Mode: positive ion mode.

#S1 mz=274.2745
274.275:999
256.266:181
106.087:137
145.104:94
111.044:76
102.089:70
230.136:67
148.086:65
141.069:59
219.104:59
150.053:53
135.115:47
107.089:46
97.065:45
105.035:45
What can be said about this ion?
Tentative composition C16H36NO2+. Retention 18 s.

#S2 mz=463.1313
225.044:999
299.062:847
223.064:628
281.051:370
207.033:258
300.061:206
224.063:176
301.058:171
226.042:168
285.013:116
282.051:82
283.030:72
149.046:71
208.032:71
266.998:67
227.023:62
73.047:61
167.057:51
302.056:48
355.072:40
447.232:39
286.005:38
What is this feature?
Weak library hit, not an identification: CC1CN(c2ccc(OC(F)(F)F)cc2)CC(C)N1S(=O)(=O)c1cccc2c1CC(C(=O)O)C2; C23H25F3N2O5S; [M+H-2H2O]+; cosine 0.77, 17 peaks. Retention 21 s.

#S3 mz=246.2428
246.242:999 <precursor>
228.232:293 <C14H30NO+ (H2O lost)>
106.087:175 <C4H12NO2+>
88.077:111
202.218:68
102.090:64
143.086:50
133.103:33
91.054:33
70.066:31 <C4H8N+>
185.064:30
207.116:29
119.089:29
244.223:29
69.072:27
148.086:27
147.117:26
175.081:26
121.024:25
Annotation?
Ion formula C14H32NO2+; adduct and structure open. A better scan would help confirm this. (p = 0.93). Retention 16 s.
Ranked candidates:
Myristic acid, CCCCCCCCCCCCCC(=O)O as [M+NH4]+: 0.30
2-[decyl(2-hydroxyethyl)amino]ethanol, CCCCCCCCCCN(CCO)CCO as [M+H]+: 0.11
other: 0.59

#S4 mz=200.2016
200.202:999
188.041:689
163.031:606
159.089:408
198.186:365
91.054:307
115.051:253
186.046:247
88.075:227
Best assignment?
Tentative composition C12H26NO+. Some main peaks are unassigned, so the spectrum may be mixed. Retention 19 s.

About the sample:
Instrument: maXis
Run type: blank
Dataset: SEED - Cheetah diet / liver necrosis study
